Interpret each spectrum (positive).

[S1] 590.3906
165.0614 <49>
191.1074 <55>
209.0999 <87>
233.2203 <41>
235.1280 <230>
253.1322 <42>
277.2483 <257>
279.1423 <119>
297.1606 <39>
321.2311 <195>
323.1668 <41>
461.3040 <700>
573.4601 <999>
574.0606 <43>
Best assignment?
The ion is C30H56NO10+. A better scan would help confirm this. Some main peaks are unassigned, so the spectrum may be mixed. RT = 16.9 min

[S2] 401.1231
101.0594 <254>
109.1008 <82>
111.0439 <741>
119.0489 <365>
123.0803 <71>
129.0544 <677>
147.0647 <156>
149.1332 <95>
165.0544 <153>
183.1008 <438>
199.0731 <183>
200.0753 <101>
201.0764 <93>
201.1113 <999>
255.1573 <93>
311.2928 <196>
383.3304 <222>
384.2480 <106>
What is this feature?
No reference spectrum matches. No confident formula. Small ions: 149.1332 C11H17+, 109.1008 C8H13+. RT = 15.2 min

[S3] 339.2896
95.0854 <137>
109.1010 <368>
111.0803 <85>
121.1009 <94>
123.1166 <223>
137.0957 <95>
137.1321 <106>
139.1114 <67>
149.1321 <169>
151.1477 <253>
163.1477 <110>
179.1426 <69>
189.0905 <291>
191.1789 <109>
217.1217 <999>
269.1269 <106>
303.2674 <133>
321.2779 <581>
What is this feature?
The ion is C21H39O3+. RT = 16.7 min.
Peak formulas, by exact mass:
- 95.0854 C7H11+
- 109.1010 C8H13+
- 111.0803 C7H11O+
- 121.1009 C9H13+
- 123.1166 C9H15+
- 137.0957 C9H13O+
- 137.1321 C10H17+
- 139.1114 C9H15O+
- 149.1321 C11H17+
- 151.1477 C11H19+
- 163.1477 C12H19+
- 179.1426 C12H19O+
- 191.1789 C14H23+
- 303.2674 C21H35O+ (2 H2O lost)
- 321.2779 C21H37O2+ (H2O lost)

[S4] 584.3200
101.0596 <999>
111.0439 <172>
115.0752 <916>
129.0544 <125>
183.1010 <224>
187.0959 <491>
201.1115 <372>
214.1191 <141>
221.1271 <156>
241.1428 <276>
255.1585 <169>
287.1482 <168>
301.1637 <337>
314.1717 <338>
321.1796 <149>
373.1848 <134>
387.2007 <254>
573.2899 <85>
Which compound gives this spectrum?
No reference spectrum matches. Candidate ion formulas, none certain: C33H46NO8+, score 0.25. RT = 14.6 min

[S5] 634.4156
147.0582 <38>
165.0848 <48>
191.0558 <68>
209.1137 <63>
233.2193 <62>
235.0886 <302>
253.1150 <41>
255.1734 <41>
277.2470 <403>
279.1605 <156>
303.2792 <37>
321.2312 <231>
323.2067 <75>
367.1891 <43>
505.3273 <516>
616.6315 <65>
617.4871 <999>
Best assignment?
The ion is C32H60NO11+. A better scan would help confirm this. Some main peaks are unassigned, so the spectrum may be mixed. RT = 16.5 min

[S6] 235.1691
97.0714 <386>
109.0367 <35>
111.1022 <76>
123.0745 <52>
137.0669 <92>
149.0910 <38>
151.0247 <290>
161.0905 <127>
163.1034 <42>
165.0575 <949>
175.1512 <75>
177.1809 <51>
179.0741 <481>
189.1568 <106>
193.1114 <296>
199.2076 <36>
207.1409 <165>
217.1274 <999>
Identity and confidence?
The ion is C15H23O2+. A better scan would help confirm this. Some main peaks are unassigned, so the spectrum may be mixed. RT = 13.1 min

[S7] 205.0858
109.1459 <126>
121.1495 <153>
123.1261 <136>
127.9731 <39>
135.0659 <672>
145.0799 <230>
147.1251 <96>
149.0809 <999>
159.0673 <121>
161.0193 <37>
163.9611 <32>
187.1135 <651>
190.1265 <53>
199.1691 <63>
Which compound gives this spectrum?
The ion is C12H13O3+. A better scan would help confirm this. Some main peaks are unassigned, so the spectrum may be mixed. RT = 16.8 min

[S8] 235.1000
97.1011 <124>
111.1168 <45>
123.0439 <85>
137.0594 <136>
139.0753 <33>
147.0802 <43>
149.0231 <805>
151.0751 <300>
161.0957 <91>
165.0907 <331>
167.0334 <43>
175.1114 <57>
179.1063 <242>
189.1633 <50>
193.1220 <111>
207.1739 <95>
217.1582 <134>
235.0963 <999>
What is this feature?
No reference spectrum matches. No confident formula. Small ions: 111.1168 C8H15+, 97.1011 C7H13+. RT = 15.2 min

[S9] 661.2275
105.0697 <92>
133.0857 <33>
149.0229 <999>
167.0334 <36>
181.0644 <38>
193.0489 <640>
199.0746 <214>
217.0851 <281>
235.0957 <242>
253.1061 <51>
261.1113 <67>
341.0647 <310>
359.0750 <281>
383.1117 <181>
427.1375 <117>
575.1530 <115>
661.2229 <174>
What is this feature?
Best ion formula, uncertain: C36H37O12+. RT = 16.7 min.
Possible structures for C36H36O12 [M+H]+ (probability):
- 0.15 CC1(C)COC(=O)c2ccccc2C(=O)OCCOC(=O)c2ccccc2C(=O)OCC(C)(C)COC(=O)c2ccccc2C(=O)OC1 (in silico)
- 0.85 none of these
Peak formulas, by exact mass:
- 105.0697 C8H9+
- 149.0229 C8H5O3+
- 193.0489 C10H9O4+
- 199.0746 C13H11O2+
- 217.0851 C13H13O3+
- 235.0957 C13H15O4+
- 253.1061 C13H17O5+
- 261.1113 C15H17O4+
- 341.0647 C18H13O7+
- 359.0750 C18H15O8+
- 383.1117 C21H19O7+
- 427.1375 C23H23O8+
- 575.1530 C31H27O11+ (C5H10O lost)
- 661.2229 C36H37O12+ precursor

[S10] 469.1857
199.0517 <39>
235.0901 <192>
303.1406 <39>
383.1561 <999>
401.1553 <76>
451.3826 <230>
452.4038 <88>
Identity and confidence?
Best ion formula, uncertain: C26H29O8+. A better scan would help confirm this. Some main peaks are unassigned, so the spectrum may be mixed. RT = 14.5 min

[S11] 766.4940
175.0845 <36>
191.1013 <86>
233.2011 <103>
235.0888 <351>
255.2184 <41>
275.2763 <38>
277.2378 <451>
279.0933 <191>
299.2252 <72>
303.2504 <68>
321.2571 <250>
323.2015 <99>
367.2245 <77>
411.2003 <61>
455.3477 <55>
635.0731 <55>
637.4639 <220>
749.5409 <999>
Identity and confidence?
The ion is C38H72NO14+. A better scan would help confirm this. Some main peaks are unassigned, so the spectrum may be mixed. RT = 15.7 min

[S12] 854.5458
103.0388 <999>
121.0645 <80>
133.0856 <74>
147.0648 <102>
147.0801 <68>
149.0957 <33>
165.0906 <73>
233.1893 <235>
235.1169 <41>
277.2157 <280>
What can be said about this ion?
[M+NH4]+ of C42H76O16; a weak lead is CCCCCCCCc1ccc(OCCOCCOCCOCCOCCOCCOCCOCCOCCOCCOCCOCCOCCOCC(=O)O)cc1 or something close to it. RT = 15.3 min.
Possible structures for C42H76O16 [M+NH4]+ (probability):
- 0.30 CCCCCCCCc1ccc(OCCOCCOCCOCCOCCOCCOCCOCCOCCOCCOCCOCCOCCOCC(=O)O)cc1
- 0.12 CC(C)(C)CC(C)(C)c1ccc(OCCOCCOCCOCCOCCOCCOCCOCCOCCOCCOCCOCCOCCOCC(=O)O)cc1 (in silico)
- 0.58 none of these
Peak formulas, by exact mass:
- 103.0388 C4H7O3+
- 121.0645 C8H9O+
- 133.0856 C6H13O3+
- 147.0648 C6H11O4+
- 147.0801 C10H11O+
- 165.0906 C10H13O2+
- 233.1893 C16H25O+
- 235.1169 C10H19O6+
- 277.2157 C18H29O2+

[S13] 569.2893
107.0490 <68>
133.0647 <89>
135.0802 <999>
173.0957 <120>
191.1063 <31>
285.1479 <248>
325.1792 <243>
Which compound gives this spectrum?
[M+H]+ of C36H40O6; a weak lead is CC(C)(c1ccc(O)cc1)c1ccc(OCC(O)COc2ccc(C(C)(C)c3ccc(OCC4CO4)cc3)cc2)cc1 or something close to it. Class: Benzene and substituted derivatives. RT = 14.0 min.
Possible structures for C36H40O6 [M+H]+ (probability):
- 0.30 CC1(C)c2ccc(cc2)OCC(O)COc2ccc(cc2)C(C)(C)c2ccc(cc2)OCC(O)COc2ccc1cc2
- 0.25 CC(C)(c1ccc(O)cc1)c1ccc(OCC(O)COc2ccc(C(C)(C)c3ccc(OCC4CO4)cc3)cc2)cc1
- 0.45 none of these
Peak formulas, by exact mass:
- 107.0490 C7H7O+
- 133.0647 C9H9O+
- 135.0802 C9H11O+
- 173.0957 C12H13O+
- 285.1479 C18H21O3+
- 325.1792 C21H25O3+

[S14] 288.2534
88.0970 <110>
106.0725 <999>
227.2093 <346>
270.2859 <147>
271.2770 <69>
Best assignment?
Best ion formula, uncertain: C16H34NO3+. Some main peaks are unassigned, so the spectrum may be mixed. RT = 13.4 min

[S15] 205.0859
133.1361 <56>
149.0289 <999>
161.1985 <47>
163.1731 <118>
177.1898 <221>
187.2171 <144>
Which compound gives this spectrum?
The ion is C12H13O3+. A better scan would help confirm this. Some main peaks are unassigned, so the spectrum may be mixed. RT = 15.7 min

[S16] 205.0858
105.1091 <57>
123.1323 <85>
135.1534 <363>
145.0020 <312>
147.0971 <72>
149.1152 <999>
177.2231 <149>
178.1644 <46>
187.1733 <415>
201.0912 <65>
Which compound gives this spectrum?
Best ion formula, uncertain: C12H13O3+. A better scan would help confirm this. Some main peaks are unassigned, so the spectrum may be mixed. RT = 14.6 min

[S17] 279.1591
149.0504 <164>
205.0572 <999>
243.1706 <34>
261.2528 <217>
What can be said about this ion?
The ion is C16H23O4+. A better scan would help confirm this. Some main peaks are unassigned, so the spectrum may be mixed. RT = 14.6 min

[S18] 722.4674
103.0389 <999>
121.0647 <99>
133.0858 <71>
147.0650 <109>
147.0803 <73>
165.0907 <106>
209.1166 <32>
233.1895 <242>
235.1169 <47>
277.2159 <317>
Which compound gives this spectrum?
[M+NH4]+ of C36H64O13; a weak lead is CCCCCCCCc1ccc(OCCOCCOCCOCCOCCOCCOCCOCCOCCOCCOCC(=O)O)cc1 or something close to it. RT = 15.9 min.
Possible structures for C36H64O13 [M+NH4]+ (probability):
- 0.30 CC(C)(C)CC(C)(C)c1ccc(OCCOCCOCCOCCOCCOCCOCCOCCOCCOCCOCC(=O)O)cc1
- 0.14 CCCCCCCCc1ccc(OCCOCCOCCOCCOCCOCCOCCOCCOCCOCCOCC(=O)O)cc1
- 0.56 none of these
Peak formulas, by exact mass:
- 103.0389 C4H7O3+
- 121.0647 C8H9O+
- 133.0858 C6H13O3+
- 147.0650 C6H11O4+
- 147.0803 C10H11O+
- 165.0907 C10H13O2+
- 233.1895 C16H25O+
- 235.1169 C10H19O6+
- 277.2159 C18H29O2+

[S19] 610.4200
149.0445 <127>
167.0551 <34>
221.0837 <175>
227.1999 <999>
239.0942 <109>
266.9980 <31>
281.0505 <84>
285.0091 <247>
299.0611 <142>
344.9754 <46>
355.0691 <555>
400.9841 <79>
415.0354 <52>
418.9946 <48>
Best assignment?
Likely siloxane background ion. RT = 16.5 min

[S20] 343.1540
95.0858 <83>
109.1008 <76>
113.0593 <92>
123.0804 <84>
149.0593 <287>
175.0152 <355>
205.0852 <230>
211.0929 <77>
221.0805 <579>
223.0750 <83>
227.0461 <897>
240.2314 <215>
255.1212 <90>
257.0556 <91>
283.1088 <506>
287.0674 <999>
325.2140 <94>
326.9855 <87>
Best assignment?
Probably not a sample metabolite as such: calcium adduct ion, CaC14H27N2O5+. RT = 13.3 min

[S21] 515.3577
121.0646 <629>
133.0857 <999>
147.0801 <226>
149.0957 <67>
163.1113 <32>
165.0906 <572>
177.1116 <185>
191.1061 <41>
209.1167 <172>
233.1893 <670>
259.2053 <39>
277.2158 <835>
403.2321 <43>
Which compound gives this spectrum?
[M+H]+ of C28H50O8; a weak lead is CC(C)(C)CC(C)(C)c1ccc(OCCOCCOCCOCCOCCOCCOCCO)cc1 or something close to it. Class: Benzene and substituted derivatives. RT = 15.4 min.
Possible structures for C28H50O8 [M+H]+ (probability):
- 0.39 CC(C)(C)CC(C)(C)c1ccc(OCCOCCOCCOCCOCCOCCOCCO)cc1
- 0.03 CCCCCCCCc1ccc(OCCOCCOCCOCCOCCOCCOCCO)cc1
- 0.58 none of these
Peak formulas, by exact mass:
- 121.0646 C8H9O+
- 147.0801 C10H11O+
- 149.0957 C10H13O+
- 165.0906 C10H13O2+
- 191.1061 C12H15O2+
- 209.1167 C12H17O3+
- 233.1893 C16H25O+
- 277.2158 C18H29O2+
- 403.2321 C20H35O8+

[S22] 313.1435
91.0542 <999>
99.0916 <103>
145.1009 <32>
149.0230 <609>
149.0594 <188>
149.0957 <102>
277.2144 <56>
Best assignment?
[M+H]+ of C19H20O4; a weak lead is Benzyl butyl phthalate, CCCCOC(=O)c1ccccc1C(=O)OCc1ccccc1 or something close to it. Class: Benzene and substituted derivatives. RT = 14.2 min.
Possible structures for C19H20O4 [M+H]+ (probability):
- 0.36 Benzyl butyl phthalate, CCCCOC(=O)c1ccccc1C(=O)OCc1ccccc1
- 0.64 none of these
Peak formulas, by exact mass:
- 91.0542 C7H7+
- 149.0230 C8H5O3+
- 149.0594 C9H9O2+
- 149.0957 C10H13O+

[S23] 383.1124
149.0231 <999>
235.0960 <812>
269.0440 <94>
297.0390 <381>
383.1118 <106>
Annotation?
Best ion formula, uncertain: C21H19O7+. RT = 15.1 min.
Peak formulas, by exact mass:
- 149.0231 C8H5O3+
- 235.0960 C13H15O4+
- 269.0440 C15H9O5+
- 297.0390 C16H9O6+ (C5H10O lost)
- 383.1118 C21H19O7+ precursor

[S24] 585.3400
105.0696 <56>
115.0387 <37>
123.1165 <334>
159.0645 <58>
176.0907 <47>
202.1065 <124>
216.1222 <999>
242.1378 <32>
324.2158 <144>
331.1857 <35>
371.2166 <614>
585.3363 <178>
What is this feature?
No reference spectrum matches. No confident formula. Small ions: 123.1165 C9H15+, 105.0696 C8H9+. RT = 15.8 min

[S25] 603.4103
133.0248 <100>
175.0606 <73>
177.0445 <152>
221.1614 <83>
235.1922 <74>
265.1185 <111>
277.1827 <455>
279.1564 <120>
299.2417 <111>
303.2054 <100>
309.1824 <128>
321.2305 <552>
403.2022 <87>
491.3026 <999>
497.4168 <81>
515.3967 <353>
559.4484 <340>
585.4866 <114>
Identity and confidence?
Best ion formula, uncertain: C32H59O10+. A better scan would help confirm this. Some main peaks are unassigned, so the spectrum may be mixed. RT = 14.9 min

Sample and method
Organism or sample type: Homo sapiens
MS platform: LTQ Orbitrap Velos
Sample metadata: treatment: icMERS-CoV infection; material: primary lung fibroblasts; time: 12 h; method: lipidomics LC-MS/MS, HSST3 column, positive mode
Project: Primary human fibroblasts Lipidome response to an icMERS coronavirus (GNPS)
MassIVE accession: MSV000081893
